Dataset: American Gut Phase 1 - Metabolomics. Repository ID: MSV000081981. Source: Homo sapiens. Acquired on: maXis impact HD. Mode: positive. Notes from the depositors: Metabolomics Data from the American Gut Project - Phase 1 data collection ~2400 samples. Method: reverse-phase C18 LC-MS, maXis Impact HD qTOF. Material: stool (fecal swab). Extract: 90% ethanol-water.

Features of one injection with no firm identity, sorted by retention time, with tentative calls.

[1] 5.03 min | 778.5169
89.060 : 7.4 (C4H9O2+); 133.086 : 10.4; 171.138 : 100.0 (C10H19O2+); 172.141 : 11.9; 177.112 : 4.9; 761.488 : 4.9 (C36H73O16+ loss of NH3); 778.516 : 61.9 (C36H76NO16+ (precursor))
Annotation: [M+NH4]+ of C36H72O16, probably CCCCCCCC(=O)OCCOCCOCCOCCOCCOCCOCCOCCOCCOCCOCCOCCOCCOCCO. Class: Fatty Acyls. (p = 0.72).
Structure candidates for C36H72O16 [M+NH4]+, most likely first: 0.72 CCCCCCCC(=O)OCCOCCOCCOCCOCCOCCOCCOCCOCCOCCOCCOCCOCCOCCO; 0.04 CCCCC(CC)C(=O)OCCOCCOCCOCCOCCOCCOCCOCCOCCOCCOCCOCCOCCOCCO; 0.24 not listed

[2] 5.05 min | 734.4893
89.059 : 6.8 (C4H9O2+); 133.086 : 6.5; 171.138 : 92.4 (C10H19O2+); 172.141 : 8.7; 717.462 : 12.3 (C34H69O15+ loss of NH3); 718.467 : 3.7; 734.490 : 100.0 (C34H72NO15+ (precursor))
Annotation: [M+NH4]+ of C34H68O15, probably CCCCCCCC(=O)OCCOCCOCCOCCOCCOCCOCCOCCOCCOCCOCCOCCOCCO. Class: Fatty Acyls. (p = 0.74).
Structure candidates for C34H68O15 [M+NH4]+, most likely first: 0.74 CCCCCCCC(=O)OCCOCCOCCOCCOCCOCCOCCOCCOCCOCCOCCOCCOCCO; 0.04 CCCCC(CC)C(=O)OCCOCCOCCOCCOCCOCCOCCOCCOCCOCCOCCOCCOCCO; 0.22 not listed

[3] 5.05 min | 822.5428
89.059 : 5.0 (C4H9O2+); 133.086 : 9.7; 171.138 : 100.0 (C10H19O2+); 172.141 : 8.7; 177.113 : 5.7; 822.543 : 53.1 (C38H80NO17+ (precursor))
Annotation: [M+NH4]+ of C38H76O17, probably CCCCCCCC(=O)OCCOCCOCCOCCOCCOCCOCCOCCOCCOCCOCCOCCOCCOCCOCCO. Class: Fatty Acyls. (p = 0.73).
Structure candidates for C38H76O17 [M+NH4]+, most likely first: 0.73 CCCCCCCC(=O)OCCOCCOCCOCCOCCOCCOCCOCCOCCOCCOCCOCCOCCOCCOCCO; 0.04 CCCCC(CC)C(=O)OCCOCCOCCOCCOCCOCCOCCOCCOCCOCCOCCOCCOCCOCCOCCO; 0.23 not listed

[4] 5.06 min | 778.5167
89.060 : 8.7 (C4H9O2+); 133.086 : 8.0; 171.138 : 100.0 (C10H19O2+); 172.141 : 10.2; 309.257 : 9.4 (C23H33+); 355.264 : 9.0 (C24H35O2+); 373.273 : 12.4 (C24H37O3+); 391.285 : 21.3 (C24H39O4+); 761.487 : 5.9 (C36H73O16+ loss of NH3); 778.517 : 81.0 (C36H76NO16+ (precursor))
Annotation: Tentatively CCCCCCCC(=O)OCCOCCOCCOCCOCCOCCOCCOCCOCCOCCOCCOCCOCCOCCO (C36H72O16, [M+NH4]+). Class: Fatty Acyls. (p = 0.69).
Structure candidates for C36H72O16 [M+NH4]+, most likely first: 0.69 CCCCCCCC(=O)OCCOCCOCCOCCOCCOCCOCCOCCOCCOCCOCCOCCOCCOCCO; 0.04 CCCCC(CC)C(=O)OCCOCCOCCOCCOCCOCCOCCOCCOCCOCCOCCOCCOCCOCCO; 0.27 not listed

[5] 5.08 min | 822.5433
89.059 : 7.0 (C4H9O2+); 133.086 : 9.7; 171.138 : 100.0 (C10H19O2+); 172.141 : 8.6; 177.112 : 5.0; 805.518 : 4.1 (C38H77O17+ loss of NH3); 822.543 : 61.6 (C38H80NO17+ (precursor))
Annotation: [M+NH4]+ of C38H76O17, probably CCCCCCCC(=O)OCCOCCOCCOCCOCCOCCOCCOCCOCCOCCOCCOCCOCCOCCOCCO. Class: Fatty Acyls. (p = 0.73).
Structure candidates for C38H76O17 [M+NH4]+, most likely first: 0.73 CCCCCCCC(=O)OCCOCCOCCOCCOCCOCCOCCOCCOCCOCCOCCOCCOCCOCCOCCO; 0.04 CCCCC(CC)C(=O)OCCOCCOCCOCCOCCOCCOCCOCCOCCOCCOCCOCCOCCOCCOCCO; 0.23 not listed

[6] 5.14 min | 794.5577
325.253 : 37.0 (C23H33O+); 326.257 : 10.1; 335.238 : 5.8 (C24H31O+); 353.249 : 15.3 (C24H33O2+); 371.259 : 100.0 (C24H35O3+); 372.262 : 24.7; 373.268 : 4.7; 389.269 : 62.5 (C24H37O4+); 390.272 : 17.9; 406.295 : 86.3 (C24H40NO4+); 407.299 : 23.0; 411.251 : 85.9 (C26H35O4+); 412.254 : 5.7; 426.255 : 5.9
Annotation: Tentative composition C48H76NO8+. This ion alone may not settle the call. (p = 0.81)

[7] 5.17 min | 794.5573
325.253 : 37.0 (C23H33O+); 326.255 : 9.2; 335.235 : 4.3 (C24H31O+); 353.248 : 8.9 (C24H33O2+); 371.258 : 84.9 (C24H35O3+); 372.262 : 18.6; 389.269 : 60.6 (C24H37O4+); 390.273 : 16.7; 406.295 : 100.0 (C24H40NO4+); 407.299 : 24.5; 408.299 : 4.4; 411.250 : 95.0 (C26H35O4+); 412.254 : 5.5
Annotation: Tentative composition C48H76NO8+. This ion alone may not settle the call. (p = 0.80)

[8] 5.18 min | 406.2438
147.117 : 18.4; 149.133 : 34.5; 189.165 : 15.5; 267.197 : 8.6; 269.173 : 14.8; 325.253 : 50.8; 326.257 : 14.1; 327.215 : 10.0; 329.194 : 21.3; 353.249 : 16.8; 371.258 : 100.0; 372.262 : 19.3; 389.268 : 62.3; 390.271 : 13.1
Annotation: The ion is C19H36NO8+. This scan alone may not settle the call. Some main peaks are unassigned, so the spectrum may be mixed.

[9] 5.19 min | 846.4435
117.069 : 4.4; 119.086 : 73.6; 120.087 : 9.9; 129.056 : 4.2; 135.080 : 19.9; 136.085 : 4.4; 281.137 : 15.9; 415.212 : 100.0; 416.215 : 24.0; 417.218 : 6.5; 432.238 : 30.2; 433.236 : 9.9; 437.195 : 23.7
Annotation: Fragments with one fitting formula: 135.080 C9H11O+, 119.086 C9H11+. No formula scored well. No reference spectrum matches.

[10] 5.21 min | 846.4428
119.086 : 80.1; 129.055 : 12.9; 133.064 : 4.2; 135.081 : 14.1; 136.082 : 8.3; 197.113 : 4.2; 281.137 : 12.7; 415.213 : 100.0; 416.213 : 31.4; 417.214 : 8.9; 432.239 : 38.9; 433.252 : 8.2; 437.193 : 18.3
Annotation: Fragments with one fitting formula: 129.055 C6H9O3+, 119.086 C9H11+. No formula scored well. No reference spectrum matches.

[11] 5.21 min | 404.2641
107.086 : 19.3 (C8H11+); 119.083 : 21.7; 121.101 : 27.2 (C9H13+); 147.118 : 29.1; 149.132 : 59.0 (C11H17+); 189.165 : 55.5; 207.174 : 46.9 (C14H23O+); 267.195 : 73.6 (C16H27O3+); 269.178 : 31.1 (C18H23NO+•); 325.250 : 45.1; 327.216 : 90.7 (C18H31O5+ loss of C2H7NO2); 353.250 : 24.1; 371.258 : 100.0; 389.270 : 53.5
Annotation: Tentative composition C20H38NO7+. (p = 0.81)

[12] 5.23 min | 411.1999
93.069 : 3.5 (C7H9+); 107.084 : 5.0; 119.084 : 4.6; 145.104 : 1.4; 149.132 : 13.2 (C11H17+); 150.139 : 1.9; 189.165 : 2.0; 291.156 : 4.2 (C15H24NaO4+); 349.196 : 2.4 (C18H30NaO5+ loss of CH2O3); 351.178 : 13.0 (C17H28NaO6+ loss of C2H4O2); 352.172 : 1.4; 405.164 : 2.4; 409.219 : 30.5; 411.199 : 100.0 (C19H32NaO8+ (precursor))
Annotation: Likely formula C19H32O8 ([M+Na]+, ion C19H32NaO8+). Class: Carboxylic acids and derivatives. (p = 0.95)

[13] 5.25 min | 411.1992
79.054 : 2.7 (C6H7+); 121.097 : 1.3; 149.133 : 13.5 (C11H17+); 150.137 : 2.2; 165.126 : 1.2 (C11H17O+); 189.167 : 2.0; 291.154 : 2.2 (C15H24NaO4+); 349.197 : 2.9 (C18H30NaO5+ loss of CH2O3); 350.206 : 1.4; 351.179 : 14.8; 352.184 : 4.1; 405.164 : 2.4; 409.220 : 18.1; 411.200 : 100.0 (C19H32NaO8+ (precursor))
Annotation: Likely formula C19H32O8 ([M+Na]+, ion C19H32NaO8+). Class: Carboxylic acids and derivatives. (p = 0.95)

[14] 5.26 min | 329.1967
79.053 : 14.3 (C6H7+); 93.069 : 17.9 (C7H9+); 107.086 : 25.7 (C8H11+); 121.098 : 11.5; 149.133 : 100.0 (C11H17+); 150.135 : 18.1; 329.198 : 4.5 (C17H29O6+ (precursor))
Annotation: Likely formula C17H28O6 ([M+H]+, ion C17H29O6+). Class: Carboxylic acids and derivatives. (p = 0.86)

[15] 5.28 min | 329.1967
79.055 : 7.1 (C6H7+); 93.068 : 29.7; 107.086 : 24.3 (C8H11+); 149.132 : 100.0 (C11H17+); 150.134 : 19.1; 189.166 : 6.5; 209.154 : 6.1 (C13H21O2+); 269.172 : 7.7; 311.207 : 6.2
Annotation: The ion is C17H29O6+. This scan alone may not settle the call. (p = 0.91)

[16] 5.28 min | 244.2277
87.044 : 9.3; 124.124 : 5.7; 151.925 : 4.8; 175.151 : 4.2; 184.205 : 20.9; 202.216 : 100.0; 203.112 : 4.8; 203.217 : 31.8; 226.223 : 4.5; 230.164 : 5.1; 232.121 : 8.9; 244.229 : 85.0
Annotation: Losses from the precursor: C2H2O to 202.216. Fragments with one fitting formula: 87.044 C4H7O2+. No formula scored well. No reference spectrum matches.

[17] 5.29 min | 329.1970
79.055 : 6.2 (C6H7+); 83.084 : 4.3 (C6H11+); 91.056 : 4.3; 93.070 : 13.2 (C7H9+); 107.085 : 21.1 (C8H11+); 121.100 : 7.6 (C9H13+); 149.133 : 100.0 (C11H17+); 150.136 : 8.2; 167.142 : 10.6 (C11H19O+); 188.077 : 4.1; 277.215 : 4.8; 311.212 : 9.1
Annotation: Likely formula C17H28O6 ([M+H]+, ion C17H29O6+). Class: Carboxylic acids and derivatives. (p = 0.86)

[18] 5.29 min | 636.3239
129.068 : 14.7; 143.083 : 13.3; 157.102 : 16.7 (C12H13+); 199.148 : 100.0 (C15H19+); 200.151 : 25.2; 257.190 : 16.7 (C18H25O+); 259.169 : 46.8 (C17H23O2+); 319.188 : 26.5 (C19H27O4+); 557.289 : 17.3; 559.274 : 62.2 (C27H43O12+ loss of C2H7NO2); 560.273 : 16.4; 579.278 : 11.2; 634.326 : 9.4; 636.322 : 18.5 (C29H50NO14+ (precursor))
Annotation: Tentative composition C29H50NO14+. This ion alone may not settle the call. (p = 0.59)

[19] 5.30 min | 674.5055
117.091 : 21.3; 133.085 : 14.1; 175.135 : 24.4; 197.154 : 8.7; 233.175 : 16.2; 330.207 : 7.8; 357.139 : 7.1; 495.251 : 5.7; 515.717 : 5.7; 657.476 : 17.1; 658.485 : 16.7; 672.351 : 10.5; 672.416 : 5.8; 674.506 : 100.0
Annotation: Tentative composition C33H72NO12+. This scan alone may not settle the call.

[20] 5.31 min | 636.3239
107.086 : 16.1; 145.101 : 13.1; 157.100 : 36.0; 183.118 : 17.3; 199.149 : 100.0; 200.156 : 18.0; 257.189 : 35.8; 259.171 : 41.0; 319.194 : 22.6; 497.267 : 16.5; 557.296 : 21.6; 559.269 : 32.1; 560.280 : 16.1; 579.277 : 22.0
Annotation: Tentative composition C29H50NO14+. This ion alone may not settle the call.

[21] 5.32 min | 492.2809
119.083 : 19.5; 133.100 : 25.2; 147.116 : 18.1 (C11H15+); 165.087 : 14.3; 175.148 : 100.0 (C13H19+); 235.170 : 24.2 (C15H23O2+); 295.191 : 22.7 (C17H27O4+); 353.229 : 17.0; 355.212 : 23.3 (C19H31O6+); 356.214 : 19.8; 413.257 : 13.4; 415.238 : 62.5; 489.305 : 13.5; 492.282 : 14.2 (C23H42NO10+ (precursor))
Annotation: The ion is C23H42NO10+. This scan alone may not settle the call. (p = 0.92)

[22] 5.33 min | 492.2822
119.086 : 26.5 (C9H11+); 147.117 : 23.8 (C11H15+); 175.148 : 100.0 (C13H19+); 233.190 : 28.6 (C16H25O+); 235.168 : 43.6 (C15H23O2+); 293.210 : 26.7 (C18H29O3+); 295.189 : 30.4 (C17H27O4+); 353.233 : 40.9 (C20H33O5+); 355.210 : 45.7 (C19H31O6+); 356.217 : 16.4 (C19H32O6+•); 413.250 : 32.3; 415.234 : 97.1 (C21H35O8+ loss of C2H7NO2); 416.234 : 30.5; 435.229 : 15.3
Annotation: Likely formula C23H38O10 ([M+NH4]+, ion C23H42NO10+). Class: Carboxylic acids and derivatives. (p = 0.82).
Structure candidates for C23H38O10 [M+NH4]+, most likely first: 0.09 (4,6,7,9-tetraacetyloxy-5-propyldecan-2-yl) acetate, CCCC(C(CC(C)OC(C)=O)OC(C)=O)C(OC(C)=O)C(CC(C)OC(C)=O)OC(C)=O; 0.05 CCCC(CC(CC(CC(CC(C)OC(C)=O)OC(C)=O)OC(C)=O)OC(C)=O)OC(C)=O (in silico); 0.86 not listed

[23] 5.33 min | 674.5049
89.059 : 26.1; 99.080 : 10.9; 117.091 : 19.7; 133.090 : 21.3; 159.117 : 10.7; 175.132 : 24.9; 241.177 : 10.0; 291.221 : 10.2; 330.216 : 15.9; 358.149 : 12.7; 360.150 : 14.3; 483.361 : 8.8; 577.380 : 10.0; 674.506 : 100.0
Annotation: Tentative composition C33H72NO12+. This scan alone may not settle the call.

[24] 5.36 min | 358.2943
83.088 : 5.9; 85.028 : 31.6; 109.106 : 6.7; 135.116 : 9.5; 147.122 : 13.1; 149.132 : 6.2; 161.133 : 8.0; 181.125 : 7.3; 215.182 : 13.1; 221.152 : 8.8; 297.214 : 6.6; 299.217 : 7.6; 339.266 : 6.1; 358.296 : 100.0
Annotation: Tentative composition C20H40NO4+. This scan alone may not settle the call.

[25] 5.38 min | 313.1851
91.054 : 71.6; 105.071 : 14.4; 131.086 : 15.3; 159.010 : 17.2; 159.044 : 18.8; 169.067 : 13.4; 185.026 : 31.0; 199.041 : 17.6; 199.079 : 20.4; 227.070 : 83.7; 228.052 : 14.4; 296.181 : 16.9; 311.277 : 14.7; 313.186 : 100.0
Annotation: Fragments with one fitting formula: 91.054 C7H7+. No formula scored well. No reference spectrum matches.

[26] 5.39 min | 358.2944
85.028 : 43.1 (C4H5O2+); 119.087 : 4.9; 145.101 : 4.6 (C11H13+); 147.120 : 4.4; 175.148 : 6.4 (C13H19+); 197.188 : 5.5; 215.176 : 4.3; 221.155 : 7.3; 229.199 : 4.9; 247.169 : 8.6; 299.223 : 10.9 (C17H31O4+ loss of C3H9N); 339.265 : 8.0; 356.267 : 13.4; 358.294 : 100.0 (C20H40NO4+ (precursor))
Annotation: Tentative composition C20H40NO4+. Class: Fatty Acyls. (p = 0.76)

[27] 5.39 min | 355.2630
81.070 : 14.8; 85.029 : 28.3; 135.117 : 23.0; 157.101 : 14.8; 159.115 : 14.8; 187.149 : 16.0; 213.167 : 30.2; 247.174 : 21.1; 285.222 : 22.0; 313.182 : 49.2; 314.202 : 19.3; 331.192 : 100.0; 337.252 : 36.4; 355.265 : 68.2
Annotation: Losses from the precursor: H2O to 337.252. Fragments with one fitting formula: 157.101 C12H13+, 135.117 C10H15+, 85.029 C4H5O2+, 81.070 C6H9+. No formula scored well. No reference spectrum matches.

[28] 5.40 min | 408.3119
135.114 : 16.4; 147.116 : 18.6 (C11H15+); 149.133 : 53.9 (C11H17+); 258.997 : 13.4; 319.245 : 14.3; 329.195 : 24.3; 337.253 : 40.4 (C24H33O+ loss of H9NO3); 338.252 : 14.9; 355.262 : 100.0 (C24H35O2+ loss of 2 H2O + NH3); 356.269 : 22.1 (C24H36O2+•); 373.272 : 43.9 (C24H37O3+ loss of H2O + NH3); 387.151 : 21.1; 405.161 : 28.3; 408.310 : 42.1 (C24H42NO4+ (precursor))
Annotation: Likely formula C24H38O4 ([M+NH4]+, ion C24H42NO4+). Class: Steroids and steroid derivatives. (p = 0.74).
Structure candidates for C24H38O4 [M+NH4]+, most likely first: 0.30 3a,7k-chenodeoxy-cholic-acid, CC(CCC(=O)O)C1CCC2C3C(=O)CC4CC(O)CCC4(C)C3CCC12C; 0.15 7alpha-hydroxy-3-oxo-5beta-cholan-24-oate, CC(CCC(=O)O)C1CCC2C3C(O)CC4CC(=O)CCC4(C)C3CCC12C; 0.15 CC(CCC(=O)O)C1CCC2C3CC(=O)C4CC(O)CCC4(C)C3CCC12C; 0.40 not listed

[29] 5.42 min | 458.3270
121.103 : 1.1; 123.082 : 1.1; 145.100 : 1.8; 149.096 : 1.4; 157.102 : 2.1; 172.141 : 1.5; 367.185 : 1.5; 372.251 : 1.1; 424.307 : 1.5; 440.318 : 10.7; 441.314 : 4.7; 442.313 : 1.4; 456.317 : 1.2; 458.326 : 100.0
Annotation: Tentative composition C28H44NO4+.
